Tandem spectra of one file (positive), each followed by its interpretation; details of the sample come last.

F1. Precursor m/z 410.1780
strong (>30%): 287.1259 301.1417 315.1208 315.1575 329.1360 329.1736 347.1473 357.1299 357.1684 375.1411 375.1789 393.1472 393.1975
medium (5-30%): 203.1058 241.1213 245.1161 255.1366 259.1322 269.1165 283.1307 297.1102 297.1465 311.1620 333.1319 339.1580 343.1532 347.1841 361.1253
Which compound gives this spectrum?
C20H28NO8+; most likely C20H24O8 as [M+NH4]+. No structure assigned. RT = 6.1 min.
Peaks:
- m/z 203.1058 C13H15O2+
- m/z 241.1213 C16H17O2+
- m/z 245.1161 C15H17O3+
- m/z 255.1366 C17H19O2+
- m/z 259.1322 C16H19O3+
- m/z 269.1165 C17H17O3+
- m/z 283.1307 C18H19O3+
- m/z 287.1259 C17H19O4+
- m/z 297.1102 C18H17O4+
- m/z 297.1465 C19H21O3+
- m/z 301.1417 C18H21O4+
- m/z 315.1208 C18H19O5+ loss of C2H9NO3
- m/z 315.1575 C19H23O4+ loss of CH5NO4
- m/z 329.1360 C19H21O5+ loss of CH7NO3
- m/z 333.1319 C18H21O6+ loss of C2H7NO2
- m/z 347.1473 C19H23O6+ loss of CH5NO2
- m/z 375.1411 C20H23O7+ loss of H2O + NH3

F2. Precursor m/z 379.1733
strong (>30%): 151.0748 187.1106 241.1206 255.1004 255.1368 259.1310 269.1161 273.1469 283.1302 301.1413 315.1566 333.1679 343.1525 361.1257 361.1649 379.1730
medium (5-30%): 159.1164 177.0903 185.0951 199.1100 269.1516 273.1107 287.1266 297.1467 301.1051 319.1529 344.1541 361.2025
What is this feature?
C20H27O7+; most likely C20H26O7 as [M+H]+. No structure assigned. RT = 6.1 min.
Peaks:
- m/z 151.0748 C9H11O2+
- m/z 159.1164 C12H15+
- m/z 177.0903 C11H13O2+
- m/z 185.0951 C13H13O+
- m/z 187.1106 C13H15O+
- m/z 199.1100 C14H15O+
- m/z 241.1206 C16H17O2+
- m/z 255.1368 C17H19O2+
- m/z 259.1310 C16H19O3+
- m/z 269.1161 C17H17O3+
- m/z 269.1516 C18H21O2+
- m/z 273.1107 C16H17O4+
- m/z 273.1469 C17H21O3+
- m/z 287.1266 C17H19O4+ loss of C3H8O3
- m/z 297.1467 C19H21O3+ loss of CH6O4
- m/z 301.1051 C17H17O5+ loss of C3H10O2
- m/z 301.1413 C18H21O4+ loss of C2H6O3
- m/z 315.1566 C19H23O4+ loss of CH2O2 + H2O
- m/z 319.1529 C18H23O5+ loss of C2H4O2
- m/z 333.1679 C19H25O5+ loss of CH2O2
- m/z 343.1525 C20H23O5+ loss of 2 H2O
- m/z 379.1730 precursor

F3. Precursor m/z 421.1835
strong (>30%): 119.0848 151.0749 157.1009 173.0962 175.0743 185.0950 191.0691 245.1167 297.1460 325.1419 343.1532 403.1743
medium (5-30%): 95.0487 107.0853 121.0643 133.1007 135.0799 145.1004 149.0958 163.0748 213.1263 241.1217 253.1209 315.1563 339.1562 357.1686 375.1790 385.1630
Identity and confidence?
Losses from the precursor: H2O to 403.1743, CH2O2 to 375.1790, CH2O2 + H2O to 357.1686, C6H12O6 to 241.1217. Small ions: 157.1009 C12H13+, 151.0749 C9H11O2+, 149.0958 C10H13O+, 145.1004 C11H13+, 135.0799 C9H11O+, 133.1007 C10H13+, 121.0643 C8H9O+, 119.0848 C9H11+, 107.0853 C8H11+, 95.0487 C6H7O+. No formula scored well. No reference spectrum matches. RT = 6.2 min

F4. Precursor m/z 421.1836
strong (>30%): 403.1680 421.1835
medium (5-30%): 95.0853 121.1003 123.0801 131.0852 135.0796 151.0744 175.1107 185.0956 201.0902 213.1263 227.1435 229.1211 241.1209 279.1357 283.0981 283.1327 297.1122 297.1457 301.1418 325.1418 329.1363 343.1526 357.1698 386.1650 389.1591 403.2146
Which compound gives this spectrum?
Ion formula C22H29O8+; adduct and structure open. RT = 6.8 min.
Peaks:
- m/z 95.0853 C7H11+
- m/z 121.1003 C9H13+
- m/z 123.0801 C8H11O+
- m/z 131.0852 C10H11+
- m/z 135.0796 C9H11O+
- m/z 151.0744 C9H11O2+
- m/z 175.1107 C12H15O+
- m/z 185.0956 C13H13O+
- m/z 201.0902 C13H13O2+
- m/z 213.1263 C15H17O+
- m/z 229.1211 C15H17O2+
- m/z 241.1209 C16H17O2+
- m/z 283.1327 C18H19O3+
- m/z 301.1418 C18H21O4+
- m/z 325.1418 C20H21O4+ loss of C2H8O4
- m/z 329.1363 C19H21O5+ loss of C3H8O3
- m/z 343.1526 C20H23O5+ loss of C2H6O3
- m/z 389.1591 C21H25O7+ loss of CH4O
- m/z 421.1835 precursor

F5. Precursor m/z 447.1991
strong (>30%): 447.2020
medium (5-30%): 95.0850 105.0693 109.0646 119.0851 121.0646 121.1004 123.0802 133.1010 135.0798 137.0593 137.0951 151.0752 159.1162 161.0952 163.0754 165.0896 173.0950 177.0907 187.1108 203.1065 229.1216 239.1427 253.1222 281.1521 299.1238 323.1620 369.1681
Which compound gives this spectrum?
Tentative composition C24H31O8+. RT = 7.6 min.
Peaks:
- m/z 95.0850 C7H11+
- m/z 105.0693 C8H9+
- m/z 109.0646 C7H9O+
- m/z 119.0851 C9H11+
- m/z 121.0646 C8H9O+
- m/z 121.1004 C9H13+
- m/z 123.0802 C8H11O+
- m/z 133.1010 C10H13+
- m/z 135.0798 C9H11O+
- m/z 137.0593 C8H9O2+
- m/z 137.0951 C9H13O+
- m/z 151.0752 C9H11O2+
- m/z 159.1162 C12H15+
- m/z 161.0952 C11H13O+
- m/z 163.0754 C10H11O2+
- m/z 165.0896 C10H13O2+
- m/z 173.0950 C12H13O+
- m/z 177.0907 C11H13O2+
- m/z 187.1108 C13H15O+
- m/z 203.1065 C13H15O2+
- m/z 229.1216 C15H17O2+
- m/z 239.1427 C17H19O+
- m/z 253.1222 C17H17O2+
- m/z 281.1521 C19H21O2+
- m/z 323.1620 C21H23O3+
- m/z 369.1681 C22H25O5+ loss of C2H6O3
- m/z 447.2020 precursor

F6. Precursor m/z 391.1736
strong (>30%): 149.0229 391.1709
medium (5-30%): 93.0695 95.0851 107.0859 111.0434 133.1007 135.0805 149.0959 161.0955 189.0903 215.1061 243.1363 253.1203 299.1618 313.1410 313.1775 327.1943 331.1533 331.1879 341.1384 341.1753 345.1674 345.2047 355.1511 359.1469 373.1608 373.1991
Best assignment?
Losses from the precursor: CH4O to 359.1469, CH2O2 to 345.1674. Small ions: 149.0959 C10H13O+, 133.1007 C10H13+, 111.0434 C6H7O2+, 95.0851 C7H11+, 93.0695 C7H9+. No formula scored well. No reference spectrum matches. RT = 7.7 min

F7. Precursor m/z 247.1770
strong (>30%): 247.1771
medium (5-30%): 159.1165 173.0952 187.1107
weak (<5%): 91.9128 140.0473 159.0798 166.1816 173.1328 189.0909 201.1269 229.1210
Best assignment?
Ion formula C13H24N2NaO+; adduct and structure open. This ion alone may not settle the call. RT = 8.2 min

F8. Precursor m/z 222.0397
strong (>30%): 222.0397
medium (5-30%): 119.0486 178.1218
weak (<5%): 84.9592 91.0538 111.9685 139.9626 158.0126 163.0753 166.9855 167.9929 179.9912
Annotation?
Tentative composition C11H12NS2+. This ion alone may not settle the call. RT = 8.5 min

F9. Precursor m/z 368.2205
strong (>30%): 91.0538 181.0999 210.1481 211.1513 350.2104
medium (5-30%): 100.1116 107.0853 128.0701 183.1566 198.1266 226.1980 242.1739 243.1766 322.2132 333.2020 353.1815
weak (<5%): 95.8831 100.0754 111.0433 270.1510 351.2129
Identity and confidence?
Tentative composition C23H30NO3+. RT = 9.9 min.
Peaks:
- m/z 91.0538 C7H7+
- m/z 100.0754 C5H10NO+
- m/z 100.1116 C6H14N+
- m/z 107.0853 C8H11+
- m/z 111.0433 C6H7O2+
- m/z 128.0701 C6H10NO2+
- m/z 181.0999 C14H13+
- m/z 198.1266 C14H16N+
- m/z 210.1481 C12H20NO2+
- m/z 242.1739 C13H24NO3+
- m/z 350.2104 C23H28NO2+ loss of H2O

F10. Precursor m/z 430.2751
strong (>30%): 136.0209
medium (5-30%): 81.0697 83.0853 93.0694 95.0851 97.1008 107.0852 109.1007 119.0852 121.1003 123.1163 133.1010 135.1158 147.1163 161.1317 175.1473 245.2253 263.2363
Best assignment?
Ranked ion formulas (unconfirmed): C26H40NO2S+ (score 0.89, explains 97%). Under C26H40NO2S+: peaks explained: 263.2363 C18H31O+, 245.2253 C18H29+, 175.1473 C13H19+, 161.1317 C12H17+, 147.1163 C11H15+, 136.0209 C7H6NS+, 135.1158 C10H15+, 133.1010 C10H13+, 123.1163 C9H15+, 121.1003 C9H13+, 119.0852 C9H11+, 109.1007 C8H13+, 107.0852 C8H11+, 97.1008 C7H13+, 95.0851 C7H11+, 93.0694 C7H9+, 83.0853 C6H11+, 81.0697 C6H9+. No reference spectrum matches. RT = 10.3 min

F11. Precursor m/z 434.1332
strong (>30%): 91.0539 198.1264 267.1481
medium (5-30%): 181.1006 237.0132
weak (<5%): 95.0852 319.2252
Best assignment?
Small ions: 91.0539 C7H7+. Ranked ion formulas (unconfirmed): C23H20N3O6+ (score 0.21, explains 84%). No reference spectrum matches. RT = 10.4 min

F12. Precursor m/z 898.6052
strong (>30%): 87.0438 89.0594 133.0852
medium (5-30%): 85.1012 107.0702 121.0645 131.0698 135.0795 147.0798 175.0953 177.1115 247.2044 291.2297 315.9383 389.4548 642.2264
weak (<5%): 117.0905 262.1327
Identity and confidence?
Tentatively CCCCCCCCCc1ccc(OCCOCCOCCOCCOCCOCCOCCOCCOCCOCCOCCOCCOCCOCCOCCO)cc1 or a related isomer (C45H84O16, [M+NH4]+). RT = 10.5 min.
Peaks:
- m/z 85.1012 C6H13+
- m/z 87.0438 C4H7O2+
- m/z 89.0594 C4H9O2+
- m/z 107.0702 C4H11O3+
- m/z 117.0905 C6H13O2+
- m/z 121.0645 C8H9O+
- m/z 131.0698 C6H11O3+
- m/z 133.0852 C6H13O3+
- m/z 135.0795 C9H11O+
- m/z 147.0798 C10H11O+
- m/z 175.0953 C8H15O4+
- m/z 177.1115 C8H17O4+
- m/z 247.2044 C17H27O+
- m/z 291.2297 C19H31O2+
Possible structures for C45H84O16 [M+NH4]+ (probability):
- CCCCCCCCCc1ccc(OCCOCCOCCOCCOCCOCCOCCOCCOCCOCCOCCOCCOCCOCCOCCO)cc1 (39%)
- CCC(C)CCC(CC)c1ccc(OCCOCCOCCOCCOCCOCCOCCOCCOCCOCCOCCOCCOCCOCCOCCO)cc1 (4%)
- other (57%)

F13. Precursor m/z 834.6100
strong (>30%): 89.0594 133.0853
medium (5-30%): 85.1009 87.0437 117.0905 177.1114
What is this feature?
Tentatively CCCCCCCCCCCCCOCCOCCOCCOCCOCCOCCOCCOCCOCCOCCOCCOCCOCCOCCO or a related isomer (C41H84O15, [M+NH4]+). Likely class: Organooxygen compounds. RT = 10.7 min.
Peaks:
- m/z 85.1009 C6H13+
- m/z 87.0437 C4H7O2+
- m/z 89.0594 C4H9O2+
- m/z 117.0905 C6H13O2+
- m/z 133.0853 C6H13O3+
- m/z 177.1114 C8H17O4+
Possible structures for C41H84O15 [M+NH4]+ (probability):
- CCCCCCCCCCCCCOCCOCCOCCOCCOCCOCCOCCOCCOCCOCCOCCOCCOCCOCCO (37%)
- CC(C)CCCCCCCCCCOCCOCCOCCOCCOCCOCCOCCOCCOCCOCCOCCOCCOCCOCCO (5%)
- other (58%)

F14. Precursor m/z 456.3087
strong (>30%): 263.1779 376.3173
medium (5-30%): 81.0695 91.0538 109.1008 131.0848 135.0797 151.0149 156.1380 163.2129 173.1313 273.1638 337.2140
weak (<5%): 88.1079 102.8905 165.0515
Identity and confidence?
Small ions: 173.1313 C13H17+, 156.1380 C9H18NO+, 135.0797 C9H11O+, 131.0848 C10H11+, 109.1008 C8H13+, 91.0538 C7H7+, 81.0695 C6H9+. No formula scored well. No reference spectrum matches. RT = 11.2 min

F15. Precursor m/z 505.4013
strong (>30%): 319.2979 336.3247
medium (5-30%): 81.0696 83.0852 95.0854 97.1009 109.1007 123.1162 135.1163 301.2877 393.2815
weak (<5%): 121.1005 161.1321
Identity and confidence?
Small ions: 135.1163 C10H15+, 123.1162 C9H15+, 109.1007 C8H13+, 97.1009 C7H13+, 95.0854 C7H11+, 83.0852 C6H11+, 81.0696 C6H9+. No formula scored well. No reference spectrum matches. RT = 11.4 min

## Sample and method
Source given for the study: environmental samples
Mass spectrometer: Q Exactive
Method: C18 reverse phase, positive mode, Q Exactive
Material: soil dissolved organic matter
Extract: solid phase extraction (PPL), methanol
Setting: Amazon rain-forest soil
Dataset: Soil DOM
Tags: DOM, Dissolved Organic Matter, Environmnetal Metabolomics, Soil
